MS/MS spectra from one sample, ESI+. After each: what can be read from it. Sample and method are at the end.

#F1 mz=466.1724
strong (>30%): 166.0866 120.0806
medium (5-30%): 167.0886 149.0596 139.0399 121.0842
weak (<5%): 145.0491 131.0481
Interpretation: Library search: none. Formula: undetermined. Small ions: 139.0399 C7H7O3+, 120.0806 C8H10N+. Possible markers: 120.0806 (phenylalanine immonium). Retention 0.5 min.

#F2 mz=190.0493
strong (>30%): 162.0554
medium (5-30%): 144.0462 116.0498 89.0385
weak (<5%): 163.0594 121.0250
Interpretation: Likely Kynurenic acid, O=C(O)c1cc(=O)c2ccccc2[nH]1 (C10H7NO3, [M+H]+). Class: Quinolines and derivatives. Retention 1.4 min.
Peaks: 89.0385 C7H5+ (loss of C3H3NO3) | 116.0498 C8H6N+ (loss of C2H2O3) | 162.0554 C9H8NO2+ (loss of CO)
Ranked candidates for C10H7NO3 [M+H]+: 0.79 Kynurenic acid, O=C(O)c1cc(=O)c2ccccc2[nH]1 | 0.05 8-hydroxy-2-quinolinecarboxylic acid, O=C(O)c1ccc2cccc(O)c2n1 | 0.16 something else

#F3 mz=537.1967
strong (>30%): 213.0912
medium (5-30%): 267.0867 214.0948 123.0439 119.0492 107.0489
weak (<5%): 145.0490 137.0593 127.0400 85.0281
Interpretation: Ion formula probably C26H33O12+. Retention 2.0 min.
Peaks: 107.0489 C7H7O+ | 119.0492 C8H7O+ | 123.0439 C7H7O2+ | 127.0400 C6H7O3+ | 137.0593 C8H9O2+ | 213.0912 C14H13O2+ | 267.0867 C13H15O6+

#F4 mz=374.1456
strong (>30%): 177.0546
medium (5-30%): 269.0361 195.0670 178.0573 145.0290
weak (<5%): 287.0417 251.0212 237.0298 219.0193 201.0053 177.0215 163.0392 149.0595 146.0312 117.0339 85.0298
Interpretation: Tentatively COc1cc(C=CC(=O)O)ccc1OC1OC(CO)C(O)C(O)C1O or a related isomer (C16H20O9, [M+NH4]+). Class: Organooxygen compounds. Retention 3.0 min.
Peaks: 145.0290 C9H5O2+ | 149.0595 C9H9O2+ | 177.0546 C10H9O3+ (loss of C6H15NO6) | 195.0670 C13H9NO+•
Ranked candidates for C16H20O9 [M+NH4]+: 0.35 COc1cc(C=CC(=O)O)ccc1OC1OC(CO)C(O)C(O)C1O | 0.12 Feruloyl Hexoside, COc1cc(C=CC(=O)OC2OC(CO)C(O)C(O)C2O)ccc1O | 0.53 something else

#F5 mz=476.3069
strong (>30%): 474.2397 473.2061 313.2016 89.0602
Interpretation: Likely decaethylene glycol, OCCOCCOCCOCCOCCOCCOCCOCCOCCOCCO (C20H42O11, [M+NH4]+). Retention 3.6 min.
Peaks: 89.0602 C4H9O2+ (piece *CCOCCO) | 313.2016 C17H29O5+ (loss of C3H17NO6)
Ranked candidates for C20H42O11 [M+NH4]+: 0.80 decaethylene glycol, OCCOCCOCCOCCOCCOCCOCCOCCOCCOCCO | 0.20 something else

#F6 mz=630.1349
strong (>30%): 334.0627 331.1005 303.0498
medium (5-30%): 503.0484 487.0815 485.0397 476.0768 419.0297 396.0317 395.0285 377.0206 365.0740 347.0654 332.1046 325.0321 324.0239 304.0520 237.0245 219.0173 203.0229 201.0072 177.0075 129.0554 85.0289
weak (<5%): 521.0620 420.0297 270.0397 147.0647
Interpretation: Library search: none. Formula: undetermined. Small ions: 129.0554 C6H9O3+, 85.0289 C4H5O2+. Retention 3.8 min.

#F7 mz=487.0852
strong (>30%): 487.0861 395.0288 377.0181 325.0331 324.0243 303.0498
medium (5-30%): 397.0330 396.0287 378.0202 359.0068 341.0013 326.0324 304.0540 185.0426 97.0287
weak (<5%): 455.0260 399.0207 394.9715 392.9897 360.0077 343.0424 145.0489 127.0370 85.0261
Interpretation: The ion is C21H20NaO12+. Retention 3.8 min.

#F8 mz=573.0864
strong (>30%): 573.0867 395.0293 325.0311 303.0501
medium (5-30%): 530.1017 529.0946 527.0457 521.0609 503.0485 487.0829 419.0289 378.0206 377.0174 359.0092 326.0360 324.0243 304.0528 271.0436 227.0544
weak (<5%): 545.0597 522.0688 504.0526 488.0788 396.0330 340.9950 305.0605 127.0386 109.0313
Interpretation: Likely Quercetin 3-O-malonylglucoside, O=C(O)CC(=O)OCC1OC(Oc2c(-c3ccc(O)c(O)c3)oc3cc(O)cc(O)c3c2=O)C(O)C(O)C1O or a close isomer (C24H22O15, [M+Na]+). Class: Flavonoids. Retention 3.9 min.
Peaks: 227.0544 C10H11O6+ | 303.0501 C15H11O7+ | 324.0243 C15H9NaO7+• | 325.0311 C15H10NaO7+ | 487.0829 C21H20NaO12+ (loss of C3H2O3) | 503.0485 C22H15O14+ (loss of C2H7NaO) | 527.0457 C22H16NaO14+ (loss of C2H6O) | 529.0946 C23H22NaO13+ (loss of CO2) | 573.0867 C24H22NaO15+ precursor

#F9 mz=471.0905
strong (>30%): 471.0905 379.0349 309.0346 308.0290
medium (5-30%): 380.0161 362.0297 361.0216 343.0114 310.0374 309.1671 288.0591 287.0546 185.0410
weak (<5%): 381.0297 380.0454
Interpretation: The ion is C21H20NaO11+. A better scan would help confirm this. Retention 4.0 min.

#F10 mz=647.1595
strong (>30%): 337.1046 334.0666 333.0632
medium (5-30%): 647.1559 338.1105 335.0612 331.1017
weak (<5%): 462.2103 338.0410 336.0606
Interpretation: C28H32NaO16+; most likely C28H32O16 as [M+Na]+. No structure assigned. Retention 4.4 min.
Peaks: 335.0612 C12H15O11+ | 337.1046 C18H18NaO5+ | 647.1559 C28H32NaO16+ precursor
Ranked candidates for C28H32O16 [M+Na]+: 0.27 COc1cc(-c2oc3cc(OC4OC(COC5OC(C)C(O)C(O)C5O)C(O)C(O)C4O)cc(O)c3c(=O)c2O)ccc1O | 0.19 COc1ccc(-c2oc3cc(OC4OC(CO)C(O)C(O)C4OC4OC(C)C(O)C(O)C4O)cc(O)c3c(=O)c2O)cc1O | 0.09 COc1c(OC2OC(CO)C(O)C(O)C2OC2OC(C)C(O)C(O)C2O)cc2oc(-c3ccc(O)c(O)c3)cc(=O)c2c1O | 0.09 COc1cc(-c2oc3cc(O)cc(O)c3c(=O)c2O)ccc1OC1OC(CO)C(OC2OC(C)C(O)C(O)C2O)C(O)C1O | 0.05 COc1cc(-c2oc3cc(O)cc(O)c3c(=O)c2OCC2OC(OC3OC(C)C(O)C(O)C3O)C(O)C(O)C2O)ccc1O | 0.31 something else

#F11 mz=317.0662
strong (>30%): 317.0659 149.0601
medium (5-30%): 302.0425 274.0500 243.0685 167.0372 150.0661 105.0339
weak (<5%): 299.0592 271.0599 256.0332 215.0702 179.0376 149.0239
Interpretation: Ion formula probably C16H13O7+. Retention 4.5 min.
Peaks: 105.0339 C7H5O+ | 149.0239 C8H5O3+ (loss of C8H8O4) | 149.0601 C9H9O2+ (loss of C7H4O5) | 215.0702 C13H11O3+ (loss of C3H2O4) | 271.0599 C15H11O5+ (loss of CH2O2) | 302.0425 C15H10O7+• | 317.0659 C16H13O7+ precursor

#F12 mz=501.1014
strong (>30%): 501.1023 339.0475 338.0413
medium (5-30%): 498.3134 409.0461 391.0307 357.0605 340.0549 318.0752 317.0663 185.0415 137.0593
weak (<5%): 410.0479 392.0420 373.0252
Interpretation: Likely Isorhamnetin-3-O-glucoside, COc1cc(-c2oc3cc(O)cc(O)c3c(=O)c2OC2OC(CO)C(O)C(O)C2O)ccc1O or a close isomer (C22H22O12, [M+Na]+). Class: Flavonoids. Retention 4.5 min.
Peaks: 137.0593 C8H9O2+ | 185.0415 C6H10NaO5+ | 317.0663 C16H13O7+ (loss of C6H9NaO5) | 318.0752 C16H14O7+• | 338.0413 C16H11NaO7+• | 339.0475 C16H12NaO7+ (loss of C6H10O5) | 340.0549 C16H13NaO7+• | 391.0307 C17H11O11+ (loss of C5H11NaO) | 501.1023 C22H22NaO12+ precursor
Ranked candidates for C22H22O12 [M+Na]+: 0.22 Rhamnetin 3-galactoside, COc1cc(O)c2c(=O)c(OC3OC(CO)C(O)C(O)C3O)c(-c3ccc(O)c(O)c3)oc2c1 | 0.20 Isorhamnetin-3-O-glucoside, COc1cc(-c2oc3cc(O)cc(O)c3c(=O)c2OC2OC(CO)C(O)C(O)C2O)ccc1O | 0.58 something else

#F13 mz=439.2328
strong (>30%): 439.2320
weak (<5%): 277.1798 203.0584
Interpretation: The ion is C21H36NaO8+. A better scan would help confirm this. Retention 4.5 min.

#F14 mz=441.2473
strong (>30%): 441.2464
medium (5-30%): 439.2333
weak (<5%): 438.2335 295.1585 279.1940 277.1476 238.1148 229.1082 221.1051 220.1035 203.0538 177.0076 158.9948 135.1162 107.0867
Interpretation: Ion formula probably C21H38NaO8+. A better scan would help confirm this. Retention 4.5 min.

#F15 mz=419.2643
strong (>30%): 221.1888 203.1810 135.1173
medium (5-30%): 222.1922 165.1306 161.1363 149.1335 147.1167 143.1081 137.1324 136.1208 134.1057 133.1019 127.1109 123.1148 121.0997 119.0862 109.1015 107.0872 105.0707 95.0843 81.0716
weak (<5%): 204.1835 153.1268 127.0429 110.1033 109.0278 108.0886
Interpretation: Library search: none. Formula: undetermined. Small ions: 149.1335 C11H17+, 147.1167 C11H15+, 137.1324 C10H17+, 135.1173 C10H15+, 133.1019 C10H13+, 119.0862 C9H11+, 109.1015 C8H13+, 105.0707 C8H9+. Retention 4.5 min.

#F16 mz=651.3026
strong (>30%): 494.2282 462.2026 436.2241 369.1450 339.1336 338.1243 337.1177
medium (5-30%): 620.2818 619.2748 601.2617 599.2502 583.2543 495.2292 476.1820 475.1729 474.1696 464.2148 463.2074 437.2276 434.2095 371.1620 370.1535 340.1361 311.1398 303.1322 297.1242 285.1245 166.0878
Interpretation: Ion formula probably C34H43N4O9+. Retention 4.6 min.
Peaks: 285.1245 C16H17N2O3+ | 297.1242 C17H17N2O3+ | 303.1322 C13H21NO7+• | 311.1398 C18H19N2O3+ | 337.1177 C19H17N2O4+ | 338.1243 C16H20NO7+ | 339.1336 C19H19N2O4+ | 369.1450 C20H21N2O5+ | 370.1535 C23H20N3O2+ | 371.1620 C20H23N2O5+ | 436.2241 C25H30N3O4+ | 462.2026 C26H28N3O5+ (loss of C8H15NO4) | 474.1696 C31H24NO4+ (loss of C3H19N3O5) | 476.1820 C26H26N3O6+ (loss of C8H17NO3) | 494.2282 C27H32N3O6+ (loss of C7H11NO3) | 583.2543 C33H35N4O6+ (loss of CH8O3) | 599.2502 C33H35N4O7+ (loss of CH8O2) | 619.2748 C33H39N4O8+ (loss of CH4O) | 620.2818 C33H40N4O8+•

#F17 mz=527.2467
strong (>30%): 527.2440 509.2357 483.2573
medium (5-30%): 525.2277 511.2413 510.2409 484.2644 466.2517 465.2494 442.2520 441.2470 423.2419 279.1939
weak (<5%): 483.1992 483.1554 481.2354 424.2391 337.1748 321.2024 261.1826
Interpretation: C24H40NaO11+; most likely C24H40O11 as [M+Na]+. No structure assigned. Retention 4.7 min.
Peaks: 261.1826 C15H26NaO2+ | 279.1939 C15H28NaO3+ | 321.2024 C17H30NaO4+ | 441.2470 C21H38NaO8+ (loss of C3H2O3) | 483.2573 C23H40NaO9+ (loss of CO2) | 509.2357 C24H38NaO10+ (loss of H2O) | 527.2440 C24H40NaO11+ precursor

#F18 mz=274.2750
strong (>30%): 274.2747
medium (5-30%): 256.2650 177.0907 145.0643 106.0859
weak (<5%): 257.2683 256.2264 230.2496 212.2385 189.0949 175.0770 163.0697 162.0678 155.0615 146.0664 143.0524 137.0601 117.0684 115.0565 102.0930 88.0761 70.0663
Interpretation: The ion is C16H36NO2+. A better scan would help confirm this. Retention 5.8 min.

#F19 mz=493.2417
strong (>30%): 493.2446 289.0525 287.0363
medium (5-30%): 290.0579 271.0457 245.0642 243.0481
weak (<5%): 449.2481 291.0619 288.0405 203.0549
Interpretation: Ion formula probably C24H38NaO9+. Retention 6.2 min.
Peaks: 243.0481 C8H12NaO7+ | 245.0642 C8H14NaO7+ | 271.0457 C11H11O8+ | 287.0363 C9H12NaO9+ | 289.0525 C9H14NaO9+ | 493.2446 C24H38NaO9+ precursor

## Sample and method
Source given for the study: food metagenome
Acquired on: maXis
Study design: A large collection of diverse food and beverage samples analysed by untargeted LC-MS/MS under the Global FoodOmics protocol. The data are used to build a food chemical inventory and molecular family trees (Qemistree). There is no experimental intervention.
Run details: material: zucchini blossom; method: dilution 1x
Study: GFOP - subsets - Qemistree
MassIVE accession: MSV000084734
